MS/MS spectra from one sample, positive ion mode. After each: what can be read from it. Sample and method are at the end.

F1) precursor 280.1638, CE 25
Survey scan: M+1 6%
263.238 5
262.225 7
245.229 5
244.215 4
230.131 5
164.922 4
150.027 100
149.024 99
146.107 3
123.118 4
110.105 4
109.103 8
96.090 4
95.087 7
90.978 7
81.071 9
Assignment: Composition C16H23O4+; not identified further. What was isolated is the M+1 isotope of that ion. RT = 14.3 min

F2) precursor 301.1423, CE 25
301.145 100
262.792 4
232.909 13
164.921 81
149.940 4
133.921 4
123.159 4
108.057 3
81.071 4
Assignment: Composition C16H22NaO4+; not identified further. Another ion of the same compound would help confirm this. The spectrum may be mixed. RT = 12.0 min

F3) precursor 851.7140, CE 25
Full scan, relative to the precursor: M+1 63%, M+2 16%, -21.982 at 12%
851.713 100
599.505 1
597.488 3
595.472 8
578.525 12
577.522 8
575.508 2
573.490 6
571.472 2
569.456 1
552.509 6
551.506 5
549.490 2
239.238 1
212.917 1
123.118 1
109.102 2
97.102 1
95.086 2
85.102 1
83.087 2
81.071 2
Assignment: Composition C53H96NaO6+; not identified further. RT = 16.5 min

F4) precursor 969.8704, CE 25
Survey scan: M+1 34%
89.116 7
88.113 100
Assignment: Tentative composition C62H114NO6+. What was isolated is the M+1 isotope of that ion. RT = 16.5 min

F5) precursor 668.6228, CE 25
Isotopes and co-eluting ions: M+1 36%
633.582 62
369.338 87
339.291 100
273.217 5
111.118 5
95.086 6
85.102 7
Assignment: Composition C41H82NO5+; not identified further. RT = 14.6 min

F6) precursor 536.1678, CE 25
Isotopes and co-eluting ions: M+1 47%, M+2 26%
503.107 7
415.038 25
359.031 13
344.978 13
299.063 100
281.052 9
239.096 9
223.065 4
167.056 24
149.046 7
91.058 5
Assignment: Reads as siloxane background ion. RT = 16.0 min

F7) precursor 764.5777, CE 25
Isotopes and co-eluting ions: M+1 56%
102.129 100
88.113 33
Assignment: By mass alone: 102.129 C6H16N+, 88.113 C5H14N+. RT = 16.1 min

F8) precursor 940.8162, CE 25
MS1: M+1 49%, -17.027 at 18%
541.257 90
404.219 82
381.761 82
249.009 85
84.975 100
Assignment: Tentative composition C60H108NO6+. What was isolated is the M+2 isotope of that ion. RT = 16.7 min

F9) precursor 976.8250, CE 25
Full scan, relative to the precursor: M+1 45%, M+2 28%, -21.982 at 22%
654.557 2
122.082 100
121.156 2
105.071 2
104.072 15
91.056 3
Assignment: Tentative composition C63H108NO6+. What was isolated is the M+2 isotope of that ion. RT = 16.5 min

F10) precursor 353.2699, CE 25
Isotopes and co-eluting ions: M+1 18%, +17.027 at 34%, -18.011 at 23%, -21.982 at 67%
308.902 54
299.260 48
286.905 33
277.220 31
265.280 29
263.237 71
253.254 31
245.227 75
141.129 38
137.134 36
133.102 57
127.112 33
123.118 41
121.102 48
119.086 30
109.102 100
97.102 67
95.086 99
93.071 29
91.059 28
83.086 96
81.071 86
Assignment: Tentative composition C21H37O4+. RT = 12.0 min.
Assigned peaks: 299.260 = C18H35O3+; 141.129 = C9H17O+; 137.134 = C10H17+; 133.102 = C10H13+; 127.112 = C8H15O+; 123.118 = C9H15+; 121.102 = C9H13+; 119.086 = C9H11+; 109.102 = C8H13+; 97.102 = C7H13+; 95.086 = C7H11+; 93.071 = C7H9+; 83.086 = C6H11+; 81.071 = C6H9+

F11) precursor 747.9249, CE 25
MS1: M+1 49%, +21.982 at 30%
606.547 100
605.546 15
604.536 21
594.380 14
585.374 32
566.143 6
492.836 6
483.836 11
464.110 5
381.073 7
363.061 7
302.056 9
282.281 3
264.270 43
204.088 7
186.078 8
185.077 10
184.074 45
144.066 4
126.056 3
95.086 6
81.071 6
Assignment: By mass alone: 95.086 C7H11+, 81.071 C6H9+. RT = 10.8 min

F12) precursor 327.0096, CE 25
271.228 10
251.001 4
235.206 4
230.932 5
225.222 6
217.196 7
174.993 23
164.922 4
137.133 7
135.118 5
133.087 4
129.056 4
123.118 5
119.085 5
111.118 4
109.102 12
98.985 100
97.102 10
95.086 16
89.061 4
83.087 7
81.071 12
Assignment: Composition C9H19Cl3O4P+; not identified further. The spectrum may be mixed. RT = 13.7 min

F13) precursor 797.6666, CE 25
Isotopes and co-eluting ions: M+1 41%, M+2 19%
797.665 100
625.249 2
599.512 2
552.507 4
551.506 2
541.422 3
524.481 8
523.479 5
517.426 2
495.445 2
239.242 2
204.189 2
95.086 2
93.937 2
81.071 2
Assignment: Composition C49H90NaO6+; not identified further. This scan alone may not settle the call. RT = 16.1 min

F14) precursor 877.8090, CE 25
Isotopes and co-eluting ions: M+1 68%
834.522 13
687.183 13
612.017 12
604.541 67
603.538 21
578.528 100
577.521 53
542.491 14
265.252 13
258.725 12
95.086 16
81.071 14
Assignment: Composition C55H106NO6+; not identified further. What was isolated is the M+1 isotope of that ion. RT = 13.2 min

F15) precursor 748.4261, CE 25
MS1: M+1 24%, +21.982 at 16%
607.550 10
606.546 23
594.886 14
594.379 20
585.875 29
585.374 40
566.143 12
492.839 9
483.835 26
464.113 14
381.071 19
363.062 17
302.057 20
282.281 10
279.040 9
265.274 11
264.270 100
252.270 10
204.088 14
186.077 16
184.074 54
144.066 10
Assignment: By mass alone: 144.066 C6H10NO3+. RT = 10.8 min

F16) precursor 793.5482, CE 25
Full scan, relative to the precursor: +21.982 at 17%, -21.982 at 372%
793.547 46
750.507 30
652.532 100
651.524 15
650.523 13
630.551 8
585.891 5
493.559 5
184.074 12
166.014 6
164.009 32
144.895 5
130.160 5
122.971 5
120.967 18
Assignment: Mass differences fit C2H8NO4P to 652.532. By mass alone: 130.160 C8H20N+. RT = 10.6 min

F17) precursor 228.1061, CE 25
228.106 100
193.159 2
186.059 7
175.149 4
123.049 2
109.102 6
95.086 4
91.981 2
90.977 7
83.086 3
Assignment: Mass differences fit C3H6 to 186.059. By mass alone: 109.102 C8H13+, 95.086 C7H11+, 83.086 C6H11+. The spectrum may be mixed. RT = 14.7 min

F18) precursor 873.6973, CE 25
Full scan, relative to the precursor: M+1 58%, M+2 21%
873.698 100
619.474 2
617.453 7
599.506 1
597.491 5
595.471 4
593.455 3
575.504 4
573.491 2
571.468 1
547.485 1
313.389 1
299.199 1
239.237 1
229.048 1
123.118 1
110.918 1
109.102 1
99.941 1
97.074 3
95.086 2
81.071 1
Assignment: Composition C55H94NaO6+; not identified further. RT = 15.9 min

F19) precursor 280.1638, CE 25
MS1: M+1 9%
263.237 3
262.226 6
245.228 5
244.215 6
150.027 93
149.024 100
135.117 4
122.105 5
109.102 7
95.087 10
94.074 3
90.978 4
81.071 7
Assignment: Tentatively Butyl isobutyl phthalate, CCCCOC(=O)c1ccccc1C(=O)OCC(C)C or a related isomer (C16H22O4, [M+H]+). What was isolated is the M+1 isotope of that ion. RT = 11.0 min

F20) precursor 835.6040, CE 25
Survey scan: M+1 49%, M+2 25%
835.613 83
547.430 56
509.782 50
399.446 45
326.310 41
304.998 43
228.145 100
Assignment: Tentative composition C48H85NO8P+. What was isolated is the M+1 isotope of that ion. RT = 14.3 min

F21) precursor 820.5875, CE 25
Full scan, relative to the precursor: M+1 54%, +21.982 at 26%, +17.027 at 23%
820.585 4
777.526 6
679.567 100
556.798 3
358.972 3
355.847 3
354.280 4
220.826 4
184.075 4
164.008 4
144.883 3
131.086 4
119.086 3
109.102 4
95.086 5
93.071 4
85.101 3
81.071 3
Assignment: Composition C47H83NO8P+; not identified further. RT = 11.4 min

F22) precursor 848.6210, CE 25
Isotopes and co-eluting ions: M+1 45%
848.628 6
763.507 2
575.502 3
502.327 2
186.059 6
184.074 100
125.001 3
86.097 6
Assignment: Tentative composition C49H87NO8P+. RT = 10.5 min.
Assigned peaks: 848.628 = C49H87NO8P+ precursor; 184.074 = C5H15NO4P+; 86.097 = C5H12N+

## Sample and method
Source: Mus musculus
Acquired on: Thermo Q Exactive Plus Orbitrap
Sample: time: 16 weeks; treatment: high-fat diet; material: liver; genotype: wild type; method: positive mode, reversed phase C18; chromatography: Reversed phase; ACQUITY UPLC CSH C18 (100 x 2.1mm,1.7um)
Dataset: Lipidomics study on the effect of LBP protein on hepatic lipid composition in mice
